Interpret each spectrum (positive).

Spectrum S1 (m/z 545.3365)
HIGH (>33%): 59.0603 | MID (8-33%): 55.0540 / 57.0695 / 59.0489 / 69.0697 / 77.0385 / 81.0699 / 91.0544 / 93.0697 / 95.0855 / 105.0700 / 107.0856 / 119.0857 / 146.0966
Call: Small ions: 91.0544 C7H7+, 77.0385 C6H5+, 59.0603 C2H7N2+, 59.0489 C3H7O+, 57.0695 C4H9+. Tentative formulas, best first: C34H45N2O4+, score 0.52. If right, neutral C34H44N2O4, [M+H]+. Eluted at 12.9 min.

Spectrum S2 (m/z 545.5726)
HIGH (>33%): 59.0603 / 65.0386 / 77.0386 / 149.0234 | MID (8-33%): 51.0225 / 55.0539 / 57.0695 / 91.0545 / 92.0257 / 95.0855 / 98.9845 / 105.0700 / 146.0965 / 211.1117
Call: Small ions: 91.0545 C7H7+, 77.0386 C6H5+, 65.0386 C5H5+, 59.0603 C2H7N2+, 57.0695 C4H9+. Commonly read as 91.0545 (benzyl or tropylium), though other structures fit. Eluted at 12.9 min.

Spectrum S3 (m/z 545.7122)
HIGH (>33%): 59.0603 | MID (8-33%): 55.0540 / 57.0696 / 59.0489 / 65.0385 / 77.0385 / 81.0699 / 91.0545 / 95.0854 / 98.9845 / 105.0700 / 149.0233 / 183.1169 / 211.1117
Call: Small ions: 91.0545 C7H7+, 77.0385 C6H5+, 65.0385 C5H5+, 59.0603 C2H7N2+, 57.0696 C4H9+. Commonly read as 91.0545 (benzyl or tropylium), though other structures fit. Eluted at 12.9 min.

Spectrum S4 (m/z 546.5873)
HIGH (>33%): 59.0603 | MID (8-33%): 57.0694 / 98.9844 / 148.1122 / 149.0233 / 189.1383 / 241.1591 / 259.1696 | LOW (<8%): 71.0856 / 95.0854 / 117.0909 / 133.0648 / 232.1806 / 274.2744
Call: Small ions: 148.1122 C10H14N+, 117.0909 C6H13O2+, 95.0854 C7H11+, 71.0856 C5H11+, 59.0603 C2H7N2+. Eluted at 12.9 min.

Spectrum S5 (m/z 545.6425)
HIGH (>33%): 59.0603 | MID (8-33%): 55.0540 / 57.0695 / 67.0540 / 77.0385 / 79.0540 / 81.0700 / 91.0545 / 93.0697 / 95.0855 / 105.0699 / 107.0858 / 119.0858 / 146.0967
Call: Small ions: 91.0545 C7H7+, 77.0385 C6H5+, 59.0603 C2H7N2+, 57.0695 C4H9+, 55.0540 C4H7+. Commonly read as 91.0545 (benzyl or tropylium), though other structures fit. Eluted at 12.8 min.

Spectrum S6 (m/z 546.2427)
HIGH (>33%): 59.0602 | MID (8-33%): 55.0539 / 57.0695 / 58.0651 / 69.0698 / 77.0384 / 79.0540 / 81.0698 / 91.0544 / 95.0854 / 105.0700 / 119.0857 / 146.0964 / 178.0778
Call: Small ions: 146.0964 C10H12N+, 91.0544 C7H7+, 77.0384 C6H5+, 59.0602 C2H7N2+, 55.0539 C4H7+. Commonly read as 91.0544 (benzyl or tropylium), though other structures fit. Eluted at 12.7 min.

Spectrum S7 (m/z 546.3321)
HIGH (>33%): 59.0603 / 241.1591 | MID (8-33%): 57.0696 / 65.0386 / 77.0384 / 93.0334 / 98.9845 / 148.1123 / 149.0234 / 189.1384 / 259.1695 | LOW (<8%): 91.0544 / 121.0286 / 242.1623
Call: Small ions: 148.1123 C10H14N+, 93.0334 C6H5O+, 65.0386 C5H5+, 59.0603 C2H7N2+, 57.0696 C4H9+. Tentative formulas, best first: C33H44N3O4+, score 0.44. Eluted at 12.9 min.

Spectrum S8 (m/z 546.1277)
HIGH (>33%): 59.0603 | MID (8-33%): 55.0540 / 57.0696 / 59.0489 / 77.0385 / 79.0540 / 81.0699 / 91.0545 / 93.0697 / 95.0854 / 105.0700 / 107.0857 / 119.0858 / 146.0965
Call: Small ions: 91.0545 C7H7+, 77.0385 C6H5+, 59.0603 C2H7N2+, 57.0696 C4H9+, 55.0540 C4H7+. Commonly read as 91.0545 (benzyl or tropylium), though other structures fit. Eluted at 12.8 min.

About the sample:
Study organism: Water
Method: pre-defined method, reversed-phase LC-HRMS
Material: drinking water passive sampler extract
Accession: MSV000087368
